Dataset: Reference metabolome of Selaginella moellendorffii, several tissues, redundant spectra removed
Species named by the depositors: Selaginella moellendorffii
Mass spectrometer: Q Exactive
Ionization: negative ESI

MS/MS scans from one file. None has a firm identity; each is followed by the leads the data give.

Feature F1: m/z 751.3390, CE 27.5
mz = 59.0137; int = 100; label = C2H3O2-,
mz = 73.0294; int = 19; label = C3H5O2-,
mz = 101.0243; int = 18; label = C4H5O3-,
mz = 89.0243; int = 15; label = C3H5O3-,
mz = 71.0137; int = 10; label = C3H3O2-,
mz = 331.1760; int = 9; label = C16H27O7-,
mz = 119.0346; int = 8; label = C4H7O4-,
mz = 113.0245; int = 8; label = C5H5O3-,
mz = 161.0456; int = 6; label = C6H9O5-
Annotation: Best ion formula, uncertain: C34H55O18-. (p = 0.77)

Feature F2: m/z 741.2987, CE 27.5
mz = 697.3087; int = 100; label = C34H49O15- (CO2 lost),
mz = 89.0243; int = 46; label = C3H5O3-,
mz = 101.0244; int = 43; label = C4H5O3-,
mz = 59.0138; int = 40; label = C2H3O2-,
mz = 71.0137; int = 39; label = C3H3O2-,
mz = 113.0242; int = 29; label = C5H5O3-,
mz = 161.0458; int = 28; label = C6H9O5-,
mz = 221.0663; int = 26; label = C8H13O7-,
mz = 131.0350; int = 22; label = C5H7O4-,
mz = 313.1809; int = 21; label = C20H25O3-,
mz = 73.0295; int = 18; label = C3H5O2-,
mz = 85.0295; int = 9; label = C4H5O2-,
mz = 119.0352; int = 8; label = C4H7O4-,
mz = 159.0294; int = 6; label = C6H7O5-,
mz = 263.0775; int = 5; label = C10H15O8-,
mz = 176.0736; int = 5,
mz = 705.6976; int = 5,
mz = 143.0345; int = 5; label = C6H7O4-,
mz = 216.0628; int = 4,
mz = 64.0253; int = 4,
mz = 96.9598; int = 4,
mz = 258.1857; int = 4
Annotation: Ion C35H49O17-, likely [M-H]- of C35H50O17; structure open. (p = 0.82)

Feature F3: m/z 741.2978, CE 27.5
mz = 697.3030; int = 100,
mz = 113.0243; int = 37; label = C5H5O3-,
mz = 85.0293; int = 24; label = C4H5O2-,
mz = 317.2119; int = 23; label = C20H29O3-,
mz = 75.0086; int = 22; label = C2H3O3-,
mz = 59.0138; int = 20; label = C2H3O2-,
mz = 71.0136; int = 13; label = C3H3O2-,
mz = 287.2023; int = 12; label = C19H27O2-,
mz = 130.0875; int = 11,
mz = 99.0086; int = 10; label = C4H3O3-,
mz = 479.2637; int = 9,
mz = 245.0923; int = 6,
mz = 87.0087; int = 5; label = C3H3O3-,
mz = 461.2569; int = 5; label = C26H37O7-,
mz = 101.0244; int = 3,
mz = 89.0245; int = 3
Annotation: Ion C35H49O17-, likely [M-H]- of C35H50O17; structure open. Class: Prenol lipids. (p = 0.92)

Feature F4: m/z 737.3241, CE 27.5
mz = 693.3348; int = 100; label = C32H53O16- (CO2 lost),
mz = 59.0137; int = 52; label = C2H3O2-,
mz = 321.1820; int = 31,
mz = 101.0243; int = 28; label = C4H5O3-,
mz = 71.0137; int = 27; label = C3H3O2-,
mz = 96.9600; int = 21,
mz = 306.1593; int = 18,
mz = 113.0242; int = 17; label = C5H5O3-,
mz = 89.0245; int = 12; label = C3H5O3-,
mz = 347.1592; int = 12,
mz = 85.0293; int = 11; label = C4H5O2-,
mz = 73.0293; int = 9; label = C3H5O2-,
mz = 123.0449; int = 9; label = C7H7O2-,
mz = 83.0137; int = 8; label = C4H3O2-,
mz = 178.0504; int = 7,
mz = 164.0350; int = 4,
mz = 197.1291; int = 4,
mz = 99.0084; int = 3,
mz = 145.0872; int = 3
Annotation: Best ion formula, uncertain: C33H53O18-. (p = 0.86)

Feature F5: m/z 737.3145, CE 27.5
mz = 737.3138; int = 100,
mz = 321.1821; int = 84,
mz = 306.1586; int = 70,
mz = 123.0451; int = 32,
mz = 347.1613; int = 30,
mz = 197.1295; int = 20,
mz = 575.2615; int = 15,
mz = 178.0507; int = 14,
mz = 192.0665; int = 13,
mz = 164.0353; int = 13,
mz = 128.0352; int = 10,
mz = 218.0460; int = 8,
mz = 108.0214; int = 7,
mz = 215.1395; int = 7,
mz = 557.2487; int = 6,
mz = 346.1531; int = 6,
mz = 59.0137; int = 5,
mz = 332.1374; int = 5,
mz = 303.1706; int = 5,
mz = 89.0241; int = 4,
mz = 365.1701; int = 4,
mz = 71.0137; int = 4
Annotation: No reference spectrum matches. Ranked ion formulas (unconfirmed): C35H49N2O15- (94% of fragment height). Precursor loses C6H10O5 to 575.2615. Small ions: 128.0352 C5H6NO3-, 123.0451 C7H7O2-, 89.0241 C3H5O3-, 59.0137 C2H3O2-.

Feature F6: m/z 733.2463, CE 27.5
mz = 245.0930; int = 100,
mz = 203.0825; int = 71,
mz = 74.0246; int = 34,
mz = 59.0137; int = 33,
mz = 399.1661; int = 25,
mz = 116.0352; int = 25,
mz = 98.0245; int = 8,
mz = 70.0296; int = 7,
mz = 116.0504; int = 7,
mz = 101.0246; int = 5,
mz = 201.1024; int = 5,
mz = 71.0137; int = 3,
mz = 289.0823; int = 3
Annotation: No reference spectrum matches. Ranked ion formulas (unconfirmed): C34H41N2O16- (92% of fragment height). If right, neutral C34H42N2O16, [M-H]-. Assuming C34H41N2O16-: fragments: 399.1661 C19H27O9-, 245.0930 C13H13N2O3-, 203.0825 C11H11N2O2-, 116.0504 C8H6N-, 116.0352 C4H6NO3-, 101.0246 C4H5O3-, 98.0245 C4H4NO2-, 74.0246 C2H4NO2-, 70.0296 C3H4NO-, 59.0137 C2H3O2-.

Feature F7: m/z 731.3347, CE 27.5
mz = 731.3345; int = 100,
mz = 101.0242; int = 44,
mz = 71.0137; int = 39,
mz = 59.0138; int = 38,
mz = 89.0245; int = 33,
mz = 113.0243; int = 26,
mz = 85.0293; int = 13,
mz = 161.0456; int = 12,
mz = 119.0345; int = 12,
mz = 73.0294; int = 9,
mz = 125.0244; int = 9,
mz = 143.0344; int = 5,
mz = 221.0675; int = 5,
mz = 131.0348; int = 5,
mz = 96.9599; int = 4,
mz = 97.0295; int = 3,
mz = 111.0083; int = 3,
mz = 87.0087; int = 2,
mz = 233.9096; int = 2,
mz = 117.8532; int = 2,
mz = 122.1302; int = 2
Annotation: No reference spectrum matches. Ranked ion formulas (unconfirmed): C44H47N2O8- (79% of fragment height). Small ions: 125.0244 C6H5O3-, 113.0243 C5H5O3-, 101.0242 C4H5O3-, 97.0295 C5H5O2-, 89.0245 C3H5O3-, 87.0087 C3H3O3-, 85.0293 C4H5O2-, 73.0294 C3H5O2-, 71.0137 C3H3O2-, 59.0138 C2H3O2-. Often a marker: 113.0243 (hexuronic acid or hexose fragment), 89.0245 (lactate); isomers are possible.

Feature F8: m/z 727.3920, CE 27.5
mz = 683.4056; int = 100,
mz = 461.3279; int = 54; label = C28H45O5-,
mz = 59.0138; int = 33; label = C2H3O2-,
mz = 73.0294; int = 21; label = C3H5O2-,
mz = 101.0246; int = 18; label = C4H5O3-,
mz = 87.0086; int = 11; label = C3H3O3-,
mz = 113.0246; int = 9; label = C5H5O3-,
mz = 71.0137; int = 9; label = C3H3O2-,
mz = 130.9983; int = 5; label = C4H3O5-,
mz = 85.0295; int = 5; label = C4H5O2-
Annotation: Ion C37H59O14-, likely [M-H]- of C37H60O14; structure open. (p = 0.87)

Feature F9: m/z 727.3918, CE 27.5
mz = 683.4026; int = 100; label = C36H59O12- (CO2 lost),
mz = 461.3274; int = 57; label = C28H45O5-,
mz = 59.0138; int = 36; label = C2H3O2-,
mz = 73.0294; int = 21; label = C3H5O2-,
mz = 101.0244; int = 8; label = C4H5O3-,
mz = 71.0137; int = 7; label = C3H3O2-,
mz = 133.1566; int = 6,
mz = 683.2935; int = 6,
mz = 83.0139; int = 5; label = C4H3O2-,
mz = 113.0242; int = 5; label = C5H5O3-,
mz = 592.9548; int = 5,
mz = 126.9215; int = 5,
mz = 368.2746; int = 4,
mz = 169.7947; int = 4,
mz = 65.9099; int = 4
Annotation: Ion C37H59O14-, likely [M-H]- of C37H60O14; structure open. (p = 0.87)

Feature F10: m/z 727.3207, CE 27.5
mz = 59.0138; int = 100; label = C2H3O2-,
mz = 683.3109; int = 83,
mz = 101.0244; int = 67; label = C4H5O3-,
mz = 299.2017; int = 56; label = C20H27O2-,
mz = 73.0294; int = 47; label = C3H5O2-,
mz = 71.0138; int = 43; label = C3H3O2-,
mz = 113.0244; int = 34; label = C5H5O3-,
mz = 89.0244; int = 34; label = C3H5O3-,
mz = 461.3264; int = 28; label = C28H45O5-,
mz = 161.0453; int = 26; label = C6H9O5-,
mz = 683.4160; int = 21,
mz = 85.0293; int = 19; label = C4H5O2-,
mz = 317.2123; int = 16; label = C20H29O3-,
mz = 131.0346; int = 15; label = C5H7O4-,
mz = 221.0665; int = 14; label = C8H13O7-,
mz = 83.0138; int = 13; label = C4H3O2-,
mz = 119.0349; int = 13; label = C4H7O4-,
mz = 179.0558; int = 9; label = C6H11O6-,
mz = 263.0781; int = 9; label = C10H15O8-,
mz = 87.0087; int = 5; label = C3H3O3-,
mz = 149.0453; int = 5; label = C5H9O5-,
mz = 75.0086; int = 5; label = C2H3O3-
Annotation: Best ion formula, uncertain: C35H51O16-. (p = 0.82)

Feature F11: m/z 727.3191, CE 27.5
mz = 683.3264; int = 100,
mz = 59.0138; int = 75; label = C2H3O2-,
mz = 71.0137; int = 38; label = C3H3O2-,
mz = 89.0244; int = 35; label = C3H5O3-,
mz = 101.0243; int = 33; label = C4H5O3-,
mz = 113.0243; int = 29; label = C5H5O3-,
mz = 73.0294; int = 22; label = C3H5O2-,
mz = 85.0293; int = 14; label = C4H5O2-,
mz = 119.0349; int = 10; label = C4H7O4-,
mz = 83.0137; int = 6; label = C4H3O2-,
mz = 75.0086; int = 5; label = C2H3O3-,
mz = 99.0087; int = 5; label = C4H3O3-,
mz = 303.1967; int = 5; label = C19H27O3-,
mz = 95.0137; int = 4; label = C5H3O2-
Annotation: Ion C35H51O16-, likely [M-H]- of C35H52O16; structure open. (p = 0.95)

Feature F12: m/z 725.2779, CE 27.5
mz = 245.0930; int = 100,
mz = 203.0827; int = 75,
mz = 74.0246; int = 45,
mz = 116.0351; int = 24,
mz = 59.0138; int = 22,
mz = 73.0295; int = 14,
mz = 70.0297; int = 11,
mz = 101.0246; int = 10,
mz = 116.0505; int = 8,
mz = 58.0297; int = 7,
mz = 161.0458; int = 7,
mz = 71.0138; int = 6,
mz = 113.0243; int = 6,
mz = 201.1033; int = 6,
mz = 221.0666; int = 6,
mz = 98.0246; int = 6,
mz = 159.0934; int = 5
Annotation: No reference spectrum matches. Ranked ion formulas (unconfirmed): C33H45N2O16- (98% of fragment height). If right, neutral C33H46N2O16, [M-H]-. Assuming C33H45N2O16-: fragments: 245.0930 C13H13N2O3-, 221.0666 C8H13O7-, 203.0827 C11H11N2O2-, 201.1033 C12H13N2O-, 161.0458 C6H9O5-, 159.0934 C10H11N2-, 116.0505 C8H6N-, 116.0351 C4H6NO3-, 113.0243 C5H5O3-, 101.0246 C4H5O3-, 98.0246 C4H4NO2-, 74.0246 C2H4NO2-, 73.0295 C3H5O2-, 71.0138 C3H3O2-, 70.0297 C3H4NO-, 59.0138 C2H3O2-, 58.0297 C2H4NO-.

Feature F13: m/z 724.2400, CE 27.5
mz = 306.0766; int = 100; label = C10H16N3O6S-,
mz = 143.0460; int = 57; label = C5H7N2O3-,
mz = 128.0350; int = 38; label = C5H6NO3-,
mz = 160.0076; int = 17; label = C5H6NO3S-,
mz = 179.0455; int = 14,
mz = 99.0564; int = 13; label = C4H7N2O-,
mz = 210.0876; int = 13,
mz = 74.0245; int = 10; label = C2H4NO2-,
mz = 254.0784; int = 8; label = C10H12N3O5-,
mz = 272.0892; int = 6; label = C10H14N3O6-,
mz = 146.0456; int = 6; label = C5H8NO4-,
mz = 167.0466; int = 5; label = C7H7N2O3-,
mz = 153.0665; int = 3,
mz = 177.0338; int = 3,
mz = 141.0670; int = 3
Annotation: Best ion formula, uncertain: C32H42N3O14S-. Class: Carboxylic acids and derivatives. (p = 0.64)

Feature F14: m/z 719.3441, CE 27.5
mz = 227.1078; int = 100; label = C15H15O2-,
mz = 585.2867; int = 51; label = C36H41O7-,
mz = 59.0138; int = 32; label = C2H3O2-,
mz = 659.3218; int = 17; label = C39H47O9- (C2H4O2 lost),
mz = 283.1339; int = 15; label = C18H19O3-,
mz = 511.2494; int = 9; label = C33H35O5-,
mz = 301.1445; int = 4
Annotation: Tentatively CC(C)(c1ccc(OCC(O)CO)cc1)c1ccc(OCC(O)COc2ccc(C(C)(C)c3ccc(OCC(O)CO)cc3)cc2)cc1 (C39H48O9, [M+CH3COO]-). (p = 0.54).
Ranked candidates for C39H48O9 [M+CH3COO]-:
  CC(C)(c1ccc(OCC(O)CO)cc1)c1ccc(OCC(O)COc2ccc(C(C)(C)c3ccc(OCC(O)CO)cc3)cc2)cc1 54%
  something else 46%

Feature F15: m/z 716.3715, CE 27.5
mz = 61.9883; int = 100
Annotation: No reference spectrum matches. Ranked ion formulas (unconfirmed): C44H50N3O6- (80% of fragment height).

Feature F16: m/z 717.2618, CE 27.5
mz = 59.0138; int = 100; label = C2H3O2-,
mz = 347.1713; int = 67; label = C16H27O8-,
mz = 96.9601; int = 25,
mz = 295.0602; int = 18,
mz = 163.0402; int = 15; label = C9H7O3-,
mz = 71.0138; int = 14; label = C3H3O2-,
mz = 113.0245; int = 12; label = C5H5O3-,
mz = 101.0244; int = 12; label = C4H5O3-,
mz = 119.0501; int = 11; label = C8H7O-,
mz = 305.1609; int = 7; label = C14H25O7-,
mz = 161.0451; int = 7; label = C6H9O5-,
mz = 85.0294; int = 6; label = C4H5O2-,
mz = 269.0822; int = 6; label = C16H13O4-,
mz = 73.0295; int = 3
Annotation: Best ion formula, uncertain: C32H45O18-. (p = 0.81)

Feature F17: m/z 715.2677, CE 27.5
mz = 509.1657; int = 100,
mz = 223.0612; int = 62; label = C11H11O5-,
mz = 59.0138; int = 51; label = C2H3O2-,
mz = 611.2566; int = 45; label = C26H43O16-,
mz = 71.0137; int = 44; label = C3H3O2-,
mz = 101.0242; int = 41; label = C4H5O3-,
mz = 89.0243; int = 39; label = C3H5O3-,
mz = 671.2783; int = 37; label = C28H47O18- (CO2 lost),
mz = 208.0379; int = 35; label = C10H8O5-•,
mz = 207.0659; int = 30; label = C11H11O4-,
mz = 629.2674; int = 25; label = C26H45O17- (C3H2O3 lost),
mz = 113.0246; int = 20; label = C5H5O3-,
mz = 191.0352; int = 17; label = C10H7O4-,
mz = 85.0295; int = 17; label = C4H5O2-,
mz = 153.0556; int = 16; label = C8H9O3-,
mz = 225.0766; int = 16; label = C11H13O5-,
mz = 116.9282; int = 13,
mz = 125.0242; int = 13; label = C6H5O3-,
mz = 161.0450; int = 13; label = C6H9O5-,
mz = 195.0662; int = 11; label = C10H11O4-,
mz = 119.0348; int = 10; label = C4H7O4-,
mz = 193.0143; int = 10; label = C9H5O5-
Annotation: Best ion formula, uncertain: C29H47O20-. (p = 0.59)

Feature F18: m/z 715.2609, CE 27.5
mz = 165.0555; int = 100; label = C9H9O3-,
mz = 59.0138; int = 94; label = C2H3O2-,
mz = 150.0320; int = 78; label = C8H6O3-•,
mz = 201.0255; int = 67; label = C4H9O9-,
mz = 697.2502; int = 31; label = C36H41O14- (H2O lost),
mz = 195.0660; int = 25; label = C10H11O4-,
mz = 501.1754; int = 22,
mz = 649.2315; int = 18; label = C35H37O12- (CH6O3 lost),
mz = 625.2285; int = 16; label = C33H37O12- (C3H6O3 lost),
mz = 149.0239; int = 9; label = C8H5O3-,
mz = 441.1542; int = 7,
mz = 164.0479; int = 5,
mz = 461.1268; int = 5,
mz = 577.2061; int = 5,
mz = 122.0371; int = 4,
mz = 157.0346; int = 4,
mz = 191.2220; int = 4,
mz = 99.0164; int = 4,
mz = 220.0647; int = 4,
mz = 411.1089; int = 4,
mz = 164.2082; int = 3,
mz = 202.7724; int = 3
Annotation: Ion C36H43O15-, likely [M-H]- of C36H44O15; structure open. (p = 0.86)

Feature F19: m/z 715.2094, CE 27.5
mz = 167.0349; int = 100; label = C8H7O4-,
mz = 715.2095; int = 87; label = precursor,
mz = 152.0114; int = 52; label = C7H4O4-•,
mz = 123.0451; int = 19; label = C7H7O2-,
mz = 108.0216; int = 17; label = C6H4O2-•,
mz = 75.0087; int = 15; label = C2H3O3-,
mz = 113.0247; int = 12; label = C5H5O3-,
mz = 71.0137; int = 11; label = C3H3O2-,
mz = 85.0293; int = 10; label = C4H5O2-,
mz = 59.0137; int = 7; label = C2H3O2-,
mz = 99.0083; int = 6; label = C4H3O3-,
mz = 96.9602; int = 4,
mz = 87.0085; int = 4; label = C3H3O3-,
mz = 89.0243; int = 4; label = C3H5O3-
Annotation: Ion C31H39O19-, likely [M-H]- of C31H40O19; structure open. Class: Tannins. (p = 0.88)

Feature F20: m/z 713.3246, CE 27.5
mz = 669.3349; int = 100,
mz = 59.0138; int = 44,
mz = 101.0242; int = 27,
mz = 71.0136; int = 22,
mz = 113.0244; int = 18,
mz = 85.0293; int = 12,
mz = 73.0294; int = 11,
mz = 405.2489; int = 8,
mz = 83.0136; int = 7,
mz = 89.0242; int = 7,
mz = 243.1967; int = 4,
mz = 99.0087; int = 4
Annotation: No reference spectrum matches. No confident formula. Precursor loses CO2 to 669.3349. Small ions: 113.0244 C5H5O3-, 101.0242 C4H5O3-, 89.0242 C3H5O3-, 85.0293 C4H5O2-, 83.0136 C4H3O2-, 73.0294 C3H5O2-, 71.0136 C3H3O2-, 59.0138 C2H3O2-. Often a marker: 113.0244 (hexuronic acid or hexose fragment); isomers are possible.

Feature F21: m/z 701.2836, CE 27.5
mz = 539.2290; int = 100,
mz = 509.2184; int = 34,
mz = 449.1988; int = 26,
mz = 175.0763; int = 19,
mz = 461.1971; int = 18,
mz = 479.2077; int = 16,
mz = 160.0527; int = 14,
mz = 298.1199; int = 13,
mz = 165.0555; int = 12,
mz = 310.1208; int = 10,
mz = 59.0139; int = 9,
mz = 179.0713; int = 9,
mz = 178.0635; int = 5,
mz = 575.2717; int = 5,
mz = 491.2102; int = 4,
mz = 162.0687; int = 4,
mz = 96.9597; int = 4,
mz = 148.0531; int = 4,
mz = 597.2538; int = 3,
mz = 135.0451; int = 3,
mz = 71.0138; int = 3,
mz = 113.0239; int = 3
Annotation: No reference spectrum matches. Ranked ion formulas (unconfirmed): C36H45O14- (89% of fragment height); C37H41N4O10- (95% of fragment height). Small ions: 59.0139 C2H3O2-.

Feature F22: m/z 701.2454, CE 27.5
mz = 653.2245; int = 100; label = C34H37O13- (CH4O2 lost),
mz = 207.0661; int = 46; label = C11H11O4-,
mz = 223.0608; int = 37; label = C11H11O5-,
mz = 208.0375; int = 35; label = C10H8O5-•,
mz = 191.0351; int = 30; label = C10H7O4-,
mz = 59.0138; int = 26; label = C2H3O2-,
mz = 153.0556; int = 18; label = C8H9O3-,
mz = 193.0498; int = 18,
mz = 593.2052; int = 14; label = C32H33O11-,
mz = 339.0875; int = 11; label = C19H15O6-,
mz = 193.0139; int = 9; label = C9H5O5-,
mz = 176.0112; int = 8,
mz = 354.1106; int = 7,
mz = 68.9982; int = 4; label = C3HO2-,
mz = 180.0426; int = 4,
mz = 192.0430; int = 4,
mz = 138.0322; int = 4,
mz = 153.0196; int = 4,
mz = 209.0455; int = 4,
mz = 224.0691; int = 4,
mz = 369.1339; int = 3
Annotation: Best ion formula, uncertain: C35H41O15-. (p = 0.80)
